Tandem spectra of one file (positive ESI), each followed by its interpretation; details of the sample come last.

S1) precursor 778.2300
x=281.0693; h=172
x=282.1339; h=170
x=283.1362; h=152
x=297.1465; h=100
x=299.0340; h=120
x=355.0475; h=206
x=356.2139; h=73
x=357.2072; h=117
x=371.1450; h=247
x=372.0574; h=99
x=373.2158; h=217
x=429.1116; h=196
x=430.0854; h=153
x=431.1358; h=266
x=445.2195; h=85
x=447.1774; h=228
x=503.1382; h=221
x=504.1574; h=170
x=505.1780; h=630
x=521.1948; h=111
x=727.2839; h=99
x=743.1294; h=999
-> Likely siloxane background ion. A better scan would help confirm this. Estimated probability 0.93. Observed at 14.2 min.

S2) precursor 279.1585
x=99.0440; h=34
x=109.1011; h=78; id=C8H13+
x=121.1012; h=78; id=C9H13+
x=123.0802; h=48; id=C8H11O+
x=134.0439; h=36
x=135.1169; h=42; id=C10H15+
x=137.0961; h=144; id=C9H13O+
x=149.0234; h=999; id=C8H5O3+
x=151.1105; h=43
x=193.1588; h=35
x=203.1811; h=37
x=261.1849; h=66
x=261.2203; h=40
x=279.1566; h=396; id=C16H23O4+ precursor
-> Ion C16H23O4+, likely [M+H]+ of C16H22O4; structure open. Likely class: Benzene and substituted derivatives. Estimated probability 0.94. Observed at 14.2 min.
Structure candidates for C16H22O4 [M+H]+, most likely first: Dibutyl phthalate, CCCCOC(=O)c1ccccc1C(=O)OCCCC 30%; Diisobutyl phthalate, CC(C)COC(=O)c1ccccc1C(=O)OCC(C)C 7%; MEHP, CCCCC(CC)COC(=O)c1ccccc1C(=O)O 5%; none of these 58%

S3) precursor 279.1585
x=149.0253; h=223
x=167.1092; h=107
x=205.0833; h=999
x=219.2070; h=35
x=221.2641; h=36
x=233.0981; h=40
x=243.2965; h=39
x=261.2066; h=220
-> The ion is C16H23O4+. Much of the strong signal is not assigned to this ion. Observed at 14.3 min.

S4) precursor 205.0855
x=109.0731; h=107
x=123.1441; h=50
x=145.0585; h=63
x=147.1934; h=56
x=149.0243; h=999; id=C8H5O3+ (C4H8 lost)
x=161.1124; h=173
x=163.1678; h=180
x=163.9522; h=69
x=177.1485; h=141
x=187.1805; h=275
-> Ion formula probably C12H13O3+. A better scan would help confirm this. Estimated probability 0.72. Observed at 14.3 min.

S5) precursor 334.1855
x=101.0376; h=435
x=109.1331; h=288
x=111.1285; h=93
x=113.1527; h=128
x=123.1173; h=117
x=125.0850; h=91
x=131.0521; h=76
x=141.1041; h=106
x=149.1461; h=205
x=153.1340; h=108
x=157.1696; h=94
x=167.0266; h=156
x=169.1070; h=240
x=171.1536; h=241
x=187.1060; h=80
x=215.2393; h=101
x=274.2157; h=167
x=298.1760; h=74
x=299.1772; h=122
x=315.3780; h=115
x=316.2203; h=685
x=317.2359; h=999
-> Fragments with one fitting formula: 157.1696 C9H21N2+, 123.1173 C9H15+. Observed at 14.3 min.

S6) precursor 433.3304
x=97.0643; h=45; id=C6H9O+
x=98.9843; h=42
x=113.0590; h=41; id=C6H9O2+
x=123.1168; h=34
x=149.0233; h=999; id=C8H5O3+
x=167.0339; h=45; id=C8H7O4+
-> Ion formula probably C27H45O4+. Estimated probability 0.87. Observed at 14.4 min.

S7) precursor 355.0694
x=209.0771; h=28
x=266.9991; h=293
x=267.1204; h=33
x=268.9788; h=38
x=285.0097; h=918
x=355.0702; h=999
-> Likely siloxane background ion. Estimated probability 0.95. Observed at 14.4 min.

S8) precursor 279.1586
x=95.0852; h=46; id=C7H11+
x=109.1006; h=71; id=C8H13+
x=121.1016; h=41; id=C9H13+
x=123.0810; h=42; id=C8H11O+
x=135.0796; h=33
x=137.0962; h=120; id=C9H13O+
x=149.0235; h=999; id=C8H5O3+
x=151.1122; h=40
x=151.1469; h=33
x=191.1066; h=34
x=193.1580; h=40
x=219.1032; h=32
x=261.1489; h=48; id=C16H21O3+ (H2O lost)
x=261.1837; h=44
x=261.2227; h=102
x=279.1581; h=373; id=C16H23O4+ precursor
-> Ion C16H23O4+, likely [M+H]+ of C16H22O4; structure open. Likely class: Benzene and substituted derivatives. Estimated probability 0.94. Observed at 14.4 min.
Structure candidates for C16H22O4 [M+H]+, most likely first: Dibutyl phthalate, CCCCOC(=O)c1ccccc1C(=O)OCCCC 30%; Diisobutyl phthalate, CC(C)COC(=O)c1ccccc1C(=O)OCC(C)C 7%; MEHP, CCCCC(CC)COC(=O)c1ccccc1C(=O)O 5%; none of these 58%

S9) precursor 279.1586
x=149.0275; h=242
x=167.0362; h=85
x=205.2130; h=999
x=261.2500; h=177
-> The ion is C16H23O4+. A better scan would help confirm this. Much of the strong signal is not assigned to this ion. Observed at 14.5 min.

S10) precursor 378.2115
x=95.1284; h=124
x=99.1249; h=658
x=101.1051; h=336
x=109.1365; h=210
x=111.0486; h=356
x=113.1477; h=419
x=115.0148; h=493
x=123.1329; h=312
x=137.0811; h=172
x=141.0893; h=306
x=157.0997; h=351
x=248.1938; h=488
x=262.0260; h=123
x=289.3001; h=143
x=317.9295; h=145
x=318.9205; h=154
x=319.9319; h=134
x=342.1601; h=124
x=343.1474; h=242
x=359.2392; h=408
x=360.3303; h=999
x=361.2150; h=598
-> Fragments with one fitting formula: 137.0811 C5H13O4+. Observed at 14.5 min.

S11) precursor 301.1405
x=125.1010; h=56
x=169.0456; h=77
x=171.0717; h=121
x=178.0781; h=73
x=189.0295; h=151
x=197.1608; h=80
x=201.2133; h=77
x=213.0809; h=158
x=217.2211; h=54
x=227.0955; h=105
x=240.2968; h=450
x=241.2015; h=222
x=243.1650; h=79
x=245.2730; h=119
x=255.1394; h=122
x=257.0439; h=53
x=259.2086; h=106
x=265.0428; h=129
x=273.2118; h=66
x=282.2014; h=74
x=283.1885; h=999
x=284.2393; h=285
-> Ion formula probably C16H22NaO4+. A better scan would help confirm this. Much of the strong signal is not assigned to this ion. Observed at 14.5 min.

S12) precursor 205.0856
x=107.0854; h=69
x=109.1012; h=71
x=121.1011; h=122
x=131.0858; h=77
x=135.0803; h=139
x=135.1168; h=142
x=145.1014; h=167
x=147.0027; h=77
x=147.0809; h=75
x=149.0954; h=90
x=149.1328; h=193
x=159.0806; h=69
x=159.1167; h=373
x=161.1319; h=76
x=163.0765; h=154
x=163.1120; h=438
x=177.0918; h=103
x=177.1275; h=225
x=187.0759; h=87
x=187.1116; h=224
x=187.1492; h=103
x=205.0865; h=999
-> Ion formula probably C12H13O3+. A better scan would help confirm this. Observed at 14.5 min.

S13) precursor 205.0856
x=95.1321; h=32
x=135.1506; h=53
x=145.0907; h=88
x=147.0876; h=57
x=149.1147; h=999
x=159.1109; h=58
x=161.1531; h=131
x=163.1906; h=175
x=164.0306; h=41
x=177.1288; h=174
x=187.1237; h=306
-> Ion formula probably C12H13O3+. A better scan would help confirm this. Much of the strong signal is not assigned to this ion. Observed at 14.5 min.

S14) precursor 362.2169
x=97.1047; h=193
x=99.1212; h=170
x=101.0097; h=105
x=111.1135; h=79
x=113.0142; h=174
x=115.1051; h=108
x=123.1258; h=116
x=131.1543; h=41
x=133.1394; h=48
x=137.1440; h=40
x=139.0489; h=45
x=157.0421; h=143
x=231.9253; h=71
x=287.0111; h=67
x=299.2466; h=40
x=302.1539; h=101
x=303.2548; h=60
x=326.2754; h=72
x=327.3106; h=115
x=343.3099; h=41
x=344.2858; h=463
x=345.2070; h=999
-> The ion is C17H32NO7+. A better scan would help confirm this. Much of the strong signal is not assigned to this ion. Observed at 14.5 min.

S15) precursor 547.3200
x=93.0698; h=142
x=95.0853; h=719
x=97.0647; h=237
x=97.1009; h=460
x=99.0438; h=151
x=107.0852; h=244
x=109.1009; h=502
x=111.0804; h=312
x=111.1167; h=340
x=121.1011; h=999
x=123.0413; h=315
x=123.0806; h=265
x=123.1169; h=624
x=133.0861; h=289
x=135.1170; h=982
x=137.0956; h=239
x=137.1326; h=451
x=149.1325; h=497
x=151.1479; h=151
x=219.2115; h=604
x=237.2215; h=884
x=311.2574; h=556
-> Fragments with one fitting formula: 151.1479 C11H19+, 149.1325 C11H17+, 137.1326 C10H17+, 135.1170 C10H15+, 133.0861 C6H13O3+, 123.1169 C9H15+, 123.0806 C8H11O+, 121.1011 C9H13+, 111.1167 C8H15+, 111.0804 C7H11O+, 109.1009 C8H13+, 107.0852 C8H11+, 99.0438 C5H7O2+, 97.1009 C7H13+, 97.0647 C6H9O+, 95.0853 C7H11+, 93.0698 C7H9+. Often a marker: 133.0861 (polyethylene glycol unit); isomers are possible. Tentative formulas, best first: C38H43O3+ 0.43; C26H47N2O10+ 0.13. Observed at 14.5 min.

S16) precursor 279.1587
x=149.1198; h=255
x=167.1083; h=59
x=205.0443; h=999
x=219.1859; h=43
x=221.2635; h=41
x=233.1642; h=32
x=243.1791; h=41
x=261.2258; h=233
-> The ion is C16H23O4+. A better scan would help confirm this. Much of the strong signal is not assigned to this ion. Observed at 14.7 min.

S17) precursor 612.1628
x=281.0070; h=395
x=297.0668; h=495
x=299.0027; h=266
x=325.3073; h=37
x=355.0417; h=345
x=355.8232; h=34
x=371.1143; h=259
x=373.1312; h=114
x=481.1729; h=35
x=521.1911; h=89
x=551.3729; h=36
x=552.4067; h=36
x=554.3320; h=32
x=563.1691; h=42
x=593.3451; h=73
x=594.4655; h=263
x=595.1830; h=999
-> Likely siloxane background ion. A better scan would help confirm this. Estimated probability 0.93. Observed at 14.7 min.

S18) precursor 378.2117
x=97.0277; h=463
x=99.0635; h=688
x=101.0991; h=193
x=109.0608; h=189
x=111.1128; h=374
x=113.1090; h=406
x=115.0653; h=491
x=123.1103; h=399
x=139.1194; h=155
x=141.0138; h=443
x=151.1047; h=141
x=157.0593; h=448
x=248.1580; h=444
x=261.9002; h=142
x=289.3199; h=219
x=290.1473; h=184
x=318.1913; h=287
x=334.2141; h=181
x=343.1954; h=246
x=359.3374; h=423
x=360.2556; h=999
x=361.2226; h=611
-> Neutral losses: C2H4O2 to 318.1913. Observed at 14.7 min.

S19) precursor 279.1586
x=95.0850; h=39
x=109.1011; h=50; id=C8H13+
x=121.1013; h=48; id=C9H13+
x=135.0803; h=32
x=137.0959; h=121; id=C9H13O+
x=139.1133; h=47
x=149.0233; h=999; id=C8H5O3+
x=151.1114; h=43; id=C10H15O+
x=165.0884; h=34
x=191.1054; h=37
x=213.1693; h=32
x=261.1470; h=49
x=261.2195; h=39
x=279.1562; h=375; id=C16H23O4+ precursor
-> Ion C16H23O4+, likely [M+H]+ of C16H22O4; structure open. Estimated probability 0.94. Observed at 14.8 min.
Structure candidates for C16H22O4 [M+H]+, most likely first: Dibutyl phthalate, CCCCOC(=O)c1ccccc1C(=O)OCCCC 30%; Diisobutyl phthalate, CC(C)COC(=O)c1ccccc1C(=O)OCC(C)C 7%; MEHP, CCCCC(CC)COC(=O)c1ccccc1C(=O)O 5%; none of these 58%

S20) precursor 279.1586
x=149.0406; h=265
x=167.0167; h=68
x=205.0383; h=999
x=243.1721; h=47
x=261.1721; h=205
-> The ion is C16H23O4+. A better scan would help confirm this. Much of the strong signal is not assigned to this ion. Observed at 14.8 min.

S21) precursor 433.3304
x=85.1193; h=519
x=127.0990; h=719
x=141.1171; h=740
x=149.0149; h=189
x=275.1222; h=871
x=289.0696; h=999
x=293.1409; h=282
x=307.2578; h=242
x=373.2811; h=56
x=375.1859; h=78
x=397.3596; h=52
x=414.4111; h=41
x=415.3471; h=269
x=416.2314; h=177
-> Ion formula probably C27H45O4+. A better scan would help confirm this. Much of the strong signal is not assigned to this ion. Observed at 14.8 min.

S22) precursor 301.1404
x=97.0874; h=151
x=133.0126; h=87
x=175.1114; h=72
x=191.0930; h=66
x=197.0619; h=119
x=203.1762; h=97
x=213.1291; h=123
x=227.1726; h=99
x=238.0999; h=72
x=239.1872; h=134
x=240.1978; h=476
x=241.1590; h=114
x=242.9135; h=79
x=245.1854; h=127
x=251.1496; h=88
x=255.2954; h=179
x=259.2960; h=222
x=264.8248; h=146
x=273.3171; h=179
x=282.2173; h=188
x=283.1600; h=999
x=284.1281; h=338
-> The ion is C16H22NaO4+. This ion alone may not settle the call. Much of the strong signal is not assigned to this ion. Observed at 14.9 min.

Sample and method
Sample origin: Homo sapiens
Mass spectrometer: LTQ Orbitrap Velos
Study design: Human hepatocarcinoma cells (Huh7) were infected with Ebola virus or mock-treated and sampled over a 0-72 h time course for lipidomics. The design compares infected cells with time-matched mock controls.
Method: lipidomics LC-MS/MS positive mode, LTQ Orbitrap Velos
Time: 0 h
Treatment: mock infection (no virus)
Material: hepatocarcinoma cell line cells
Extract: chloroform/methanol lipid phase (MPLEx)
Dataset: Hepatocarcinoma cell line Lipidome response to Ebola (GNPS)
Keywords: omics, lipidomics, Ebola
